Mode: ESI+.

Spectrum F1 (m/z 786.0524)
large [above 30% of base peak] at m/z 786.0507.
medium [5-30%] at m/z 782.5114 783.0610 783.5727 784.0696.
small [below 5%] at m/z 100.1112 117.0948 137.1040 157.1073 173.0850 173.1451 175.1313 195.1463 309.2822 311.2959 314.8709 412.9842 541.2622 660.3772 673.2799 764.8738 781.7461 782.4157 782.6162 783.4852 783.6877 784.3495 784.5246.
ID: By mass alone: 157.1073 C6H13N4O+, 100.1112 C6H14N+. It comes off at 9.5 min.

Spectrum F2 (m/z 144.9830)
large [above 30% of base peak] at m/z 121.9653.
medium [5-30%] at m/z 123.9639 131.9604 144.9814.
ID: Likely inorganic or metal-containing ion. It comes off at 10.3 min.

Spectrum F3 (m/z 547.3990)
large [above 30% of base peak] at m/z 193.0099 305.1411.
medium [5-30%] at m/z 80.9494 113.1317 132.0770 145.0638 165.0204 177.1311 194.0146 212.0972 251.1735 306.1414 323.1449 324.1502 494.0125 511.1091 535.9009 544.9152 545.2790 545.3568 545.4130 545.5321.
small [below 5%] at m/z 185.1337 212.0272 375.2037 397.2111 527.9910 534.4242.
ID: Ion C33H55O6+, likely [M+H]+ of C33H54O6; structure open. It comes off at 9.6 min.

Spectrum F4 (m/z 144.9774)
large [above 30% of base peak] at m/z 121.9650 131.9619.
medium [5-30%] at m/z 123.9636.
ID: Likely inorganic or metal-containing ion. It comes off at 10.2 min.

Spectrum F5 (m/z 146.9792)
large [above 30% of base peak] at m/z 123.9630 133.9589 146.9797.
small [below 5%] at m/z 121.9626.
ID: Likely inorganic or metal-containing ion. It comes off at 9.7 min.

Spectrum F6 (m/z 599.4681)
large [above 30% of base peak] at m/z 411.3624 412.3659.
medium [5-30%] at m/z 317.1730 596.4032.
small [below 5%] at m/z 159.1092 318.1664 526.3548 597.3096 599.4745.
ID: The ion is C38H63O5+. A better scan would help confirm this. It comes off at 9.0 min.
Fragment ions: 317.1730 = C19H25O4+; 411.3624 = C29H47O+

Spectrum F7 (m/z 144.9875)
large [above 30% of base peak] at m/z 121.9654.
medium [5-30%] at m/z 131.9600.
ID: Likely inorganic or metal-containing ion. It comes off at 9.9 min.

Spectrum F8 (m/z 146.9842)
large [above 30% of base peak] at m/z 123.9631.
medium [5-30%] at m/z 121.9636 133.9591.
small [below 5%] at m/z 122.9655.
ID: Likely inorganic or metal-containing ion. It comes off at 10.2 min.

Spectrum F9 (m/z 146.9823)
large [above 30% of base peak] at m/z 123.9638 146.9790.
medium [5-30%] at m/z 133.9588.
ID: Likely inorganic or metal-containing ion. It comes off at 9.8 min.

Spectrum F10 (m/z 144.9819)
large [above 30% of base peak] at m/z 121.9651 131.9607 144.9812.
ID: Likely inorganic or metal-containing ion. It comes off at 9.4 min.

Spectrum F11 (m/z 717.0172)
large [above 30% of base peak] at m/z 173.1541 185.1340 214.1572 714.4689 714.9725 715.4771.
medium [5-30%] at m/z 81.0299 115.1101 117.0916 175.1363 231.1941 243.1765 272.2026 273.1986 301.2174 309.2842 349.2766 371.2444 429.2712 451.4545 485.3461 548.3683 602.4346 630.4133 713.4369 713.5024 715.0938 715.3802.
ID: Unassigned. It comes off at 9.1 min.

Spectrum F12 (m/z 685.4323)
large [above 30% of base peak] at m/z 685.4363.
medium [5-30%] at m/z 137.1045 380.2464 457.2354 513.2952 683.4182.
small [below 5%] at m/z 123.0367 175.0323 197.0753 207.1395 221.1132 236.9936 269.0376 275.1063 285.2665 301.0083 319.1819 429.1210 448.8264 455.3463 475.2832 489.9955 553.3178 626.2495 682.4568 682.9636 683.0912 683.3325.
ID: Tentative composition C42H63NaO4P+. Another ion of the same compound would help confirm this. It comes off at 10.0 min.

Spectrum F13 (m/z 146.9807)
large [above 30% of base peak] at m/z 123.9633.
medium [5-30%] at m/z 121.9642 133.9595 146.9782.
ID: Likely inorganic or metal-containing ion. It comes off at 9.1 min.

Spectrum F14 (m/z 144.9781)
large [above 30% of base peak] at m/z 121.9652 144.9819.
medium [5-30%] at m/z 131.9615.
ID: Likely inorganic or metal-containing ion. A better scan would help confirm this. It comes off at 9.6 min.

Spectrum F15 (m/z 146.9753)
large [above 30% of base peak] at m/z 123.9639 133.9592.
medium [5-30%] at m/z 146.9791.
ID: Likely inorganic or metal-containing ion. It comes off at 9.6 min.

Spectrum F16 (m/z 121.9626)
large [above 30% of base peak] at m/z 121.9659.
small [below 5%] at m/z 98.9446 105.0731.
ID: Likely inorganic or metal-containing ion. A better scan would help confirm this. It comes off at 9.9 min.

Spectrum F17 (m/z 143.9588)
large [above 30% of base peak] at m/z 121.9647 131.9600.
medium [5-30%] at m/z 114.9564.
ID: Likely inorganic or metal-containing ion. A better scan would help confirm this. It comes off at 10.2 min.

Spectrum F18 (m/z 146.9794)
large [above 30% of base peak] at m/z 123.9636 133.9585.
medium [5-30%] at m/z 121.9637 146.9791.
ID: Likely inorganic or metal-containing ion. It comes off at 10.2 min.

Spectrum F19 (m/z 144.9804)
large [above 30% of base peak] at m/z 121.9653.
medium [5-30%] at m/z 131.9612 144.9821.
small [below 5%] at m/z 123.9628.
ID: Likely inorganic or metal-containing ion. It comes off at 9.4 min.
